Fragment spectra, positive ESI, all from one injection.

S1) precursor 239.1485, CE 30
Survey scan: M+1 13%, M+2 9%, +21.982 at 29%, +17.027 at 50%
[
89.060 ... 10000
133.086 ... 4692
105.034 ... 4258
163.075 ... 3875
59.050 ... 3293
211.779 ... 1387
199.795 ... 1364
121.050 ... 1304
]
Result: [M+H]+ of C10H22O6; a weak lead is pentaethylene glycol, OCCOCCOCCOCCOCCO or something close to it. Confidence 0.61. RT = 28.4 min.
Annotated peaks: 59.050 C3H7O+ | 89.060 C4H9O2+ | 105.034 C7H5O+ | 121.050 C4H9O4+ | 133.086 C6H13O3+
Ranked candidates for C10H22O6 [M+H]+: pentaethylene glycol, OCCOCCOCCOCCOCCO (0.26) | none of these (0.74)

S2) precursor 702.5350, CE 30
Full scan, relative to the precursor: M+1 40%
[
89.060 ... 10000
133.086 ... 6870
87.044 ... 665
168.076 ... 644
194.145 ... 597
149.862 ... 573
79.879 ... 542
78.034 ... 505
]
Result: Tentative composition C35H76NO12+. Confidence 0.58. RT = 28.5 min.
Annotated peaks: 87.044 C4H7O2+ | 89.060 C4H9O2+ | 133.086 C6H13O3+
Ranked candidates for C35H72O12 [M+NH4]+: CCCCCCCCCCCCCOCCOCCOCCOCCOCCOCCOCCOCCOCCOCCOCCO (0.22) | none of these (0.78)

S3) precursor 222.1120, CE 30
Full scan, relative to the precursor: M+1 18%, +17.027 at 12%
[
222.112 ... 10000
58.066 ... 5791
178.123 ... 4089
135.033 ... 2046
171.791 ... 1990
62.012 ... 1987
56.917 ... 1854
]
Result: Tentative composition C12H16NO3+. Confidence 0.65. RT = 28.5 min.
Annotated peaks: 58.066 C3H8N+ | 178.123 C11H16NO+ | 222.112 precursor

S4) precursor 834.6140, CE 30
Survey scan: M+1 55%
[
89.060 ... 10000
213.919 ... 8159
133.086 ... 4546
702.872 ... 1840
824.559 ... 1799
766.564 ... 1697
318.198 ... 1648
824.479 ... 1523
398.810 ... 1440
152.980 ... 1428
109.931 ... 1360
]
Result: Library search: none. Formula: undetermined. By mass alone: 133.086 C6H13O3+, 89.060 C4H9O2+. Commonly read as 133.086 (polyethylene glycol unit), 89.060 (polyethylene glycol unit), though other structures fit. RT = 28.5 min

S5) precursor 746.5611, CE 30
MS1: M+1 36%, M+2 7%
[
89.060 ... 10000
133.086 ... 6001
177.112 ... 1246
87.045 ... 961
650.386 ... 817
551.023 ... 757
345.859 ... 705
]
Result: [M+NH4]+ of C37H76O13; a weak lead is CCCCCCCCCCCCCOCCOCCOCCOCCOCCOCCOCCOCCOCCOCCOCCOCCO or something close to it. Likely class: Organooxygen compounds. Confidence 0.52. RT = 28.5 min.
Annotated peaks: 87.045 C4H7O2+ | 89.060 C4H9O2+ | 133.086 C6H13O3+ | 177.112 C8H17O4+
Ranked candidates for C37H76O13 [M+NH4]+: CCCCCCCCCCCCCOCCOCCOCCOCCOCCOCCOCCOCCOCCOCCOCCOCCO (0.28) | CC(C)CCCCCCCCCCOCCOCCOCCOCCOCCOCCOCCOCCOCCOCCOCCOCCO (0.04) | none of these (0.68)

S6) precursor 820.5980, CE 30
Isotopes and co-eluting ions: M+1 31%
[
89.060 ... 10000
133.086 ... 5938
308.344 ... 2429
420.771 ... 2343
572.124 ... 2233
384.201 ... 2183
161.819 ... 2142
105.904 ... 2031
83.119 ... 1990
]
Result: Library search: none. Formula: undetermined. By mass alone: 133.086 C6H13O3+, 89.060 C4H9O2+. Commonly read as 133.086 (polyethylene glycol unit), 89.060 (polyethylene glycol unit), though other structures fit. RT = 28.5 min

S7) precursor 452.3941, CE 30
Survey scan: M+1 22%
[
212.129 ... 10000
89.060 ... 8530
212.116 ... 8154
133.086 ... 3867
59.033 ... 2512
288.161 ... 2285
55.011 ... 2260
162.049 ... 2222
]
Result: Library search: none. Formula: undetermined. By mass alone: 133.086 C6H13O3+, 89.060 C4H9O2+. Commonly read as 133.086 (polyethylene glycol unit), 89.060 (polyethylene glycol unit), though other structures fit. RT = 28.5 min

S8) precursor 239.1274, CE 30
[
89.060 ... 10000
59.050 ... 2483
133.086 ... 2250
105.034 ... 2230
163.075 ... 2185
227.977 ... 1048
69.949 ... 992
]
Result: Tentative composition C13H19O4+. The call may need more than this one scan. Confidence 0.82. The spectrum may be mixed. RT = 28.5 min.
Annotated peaks: 59.050 C3H7O+ | 89.060 C4H9O2+ | 105.034 C7H5O+ | 133.086 C6H13O3+ | 163.075 C10H11O2+

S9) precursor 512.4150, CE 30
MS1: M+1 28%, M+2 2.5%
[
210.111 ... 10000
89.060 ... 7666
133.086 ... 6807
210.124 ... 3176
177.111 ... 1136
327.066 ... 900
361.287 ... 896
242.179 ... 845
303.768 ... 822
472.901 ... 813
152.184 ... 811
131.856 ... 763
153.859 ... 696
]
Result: Ion C26H58NO8+, likely [M+NH4]+ of C26H54O8; structure open. Confidence 0.86. RT = 28.5 min.
Annotated peaks: 89.060 C4H9O2+ | 133.086 C6H13O3+ | 177.111 C8H17O4+
Ranked candidates for C26H54O8 [M+NH4]+: Dodecylheptaglycol, CCCCCCCCCCCCOCCOCCOCCOCCOCCOCCOCCO (0.28) | none of these (0.72)

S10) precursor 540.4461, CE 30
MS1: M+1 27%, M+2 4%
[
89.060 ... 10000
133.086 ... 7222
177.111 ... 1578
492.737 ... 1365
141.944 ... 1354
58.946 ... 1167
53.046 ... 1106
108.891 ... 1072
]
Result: Tentative composition C28H62NO8+. The call may need more than this one scan. Confidence 0.78. RT = 28.5 min.
Ranked candidates for C28H58O8 [M+NH4]+: Poly THF n7, OCCCCOCCCCOCCCCOCCCCOCCCCOCCCCOCCCCO (0.16) | none of these (0.84)

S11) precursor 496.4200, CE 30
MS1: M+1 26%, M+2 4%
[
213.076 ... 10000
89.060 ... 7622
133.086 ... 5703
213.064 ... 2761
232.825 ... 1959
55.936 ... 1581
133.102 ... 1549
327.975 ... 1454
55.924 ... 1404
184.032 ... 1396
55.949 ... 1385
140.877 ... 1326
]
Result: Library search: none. Formula: undetermined. By mass alone: 133.102 C10H13+, 133.086 C6H13O3+, 89.060 C4H9O2+. Commonly read as 133.086 (polyethylene glycol unit), 89.060 (polyethylene glycol unit), though other structures fit. RT = 28.5 min

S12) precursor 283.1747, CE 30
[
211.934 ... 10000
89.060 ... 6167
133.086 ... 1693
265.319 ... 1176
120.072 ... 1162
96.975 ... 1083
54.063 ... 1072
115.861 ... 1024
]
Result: The ion is C12H27O7+. May be an in-source fragment. Much of the strong signal is not assigned to this ion. The spectrum may be mixed. RT = 28.5 min

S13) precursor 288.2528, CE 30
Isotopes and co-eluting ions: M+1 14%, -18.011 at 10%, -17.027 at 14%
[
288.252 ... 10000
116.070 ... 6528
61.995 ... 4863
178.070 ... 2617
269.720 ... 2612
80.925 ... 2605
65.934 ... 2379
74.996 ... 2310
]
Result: Tentative composition C16H34NO3+. RT = 28.5 min

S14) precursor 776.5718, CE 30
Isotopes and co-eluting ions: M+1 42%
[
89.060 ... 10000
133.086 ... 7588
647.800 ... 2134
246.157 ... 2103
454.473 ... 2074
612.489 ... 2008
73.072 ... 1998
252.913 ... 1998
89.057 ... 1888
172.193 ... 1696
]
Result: Tentative composition C38H82NO14+. The call may need more than this one scan. Confidence 0.73. RT = 28.5 min.
Annotated peaks: 89.060 C4H9O2+ | 133.086 C6H13O3+
Ranked candidates for C38H78O14 [M+NH4]+: CCCCCCCCCCCCOCCOCCOCCOCCOCCOCCOCCOCCOCCOCCOCCOCCOCCO (0.23) | none of these (0.77)

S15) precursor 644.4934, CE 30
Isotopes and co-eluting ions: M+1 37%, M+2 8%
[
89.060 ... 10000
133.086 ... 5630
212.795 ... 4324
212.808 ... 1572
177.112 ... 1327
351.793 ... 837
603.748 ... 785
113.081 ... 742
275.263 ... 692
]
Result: [M+NH4]+ of C32H66O11; a weak lead is CCCCCCCCCCCCOCCOCCOCCOCCOCCOCCOCCOCCOCCOCCO or something close to it. This scan alone may not settle the call. Confidence 0.52. RT = 28.5 min.
Annotated peaks: 89.060 C4H9O2+ | 133.086 C6H13O3+ | 177.112 C8H17O4+
Ranked candidates for C32H66O11 [M+NH4]+: CCCCCCCCCCCCOCCOCCOCCOCCOCCOCCOCCOCCOCCOCCO (0.52) | none of these (0.48)

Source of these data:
Acquired on: Thermo Q Exactive HF-X Orbitrap
Method: reversed phase C30, polarity switching
Run type: pooled QC
This injection: material: Blood (plasma); sample source: Plasma VLDL Fraction; chromatography: Reversed phase; Thermo Accucore C30 (150 x 2.1 mm, 2.6 µm); sec fraction: QC Pool
Project: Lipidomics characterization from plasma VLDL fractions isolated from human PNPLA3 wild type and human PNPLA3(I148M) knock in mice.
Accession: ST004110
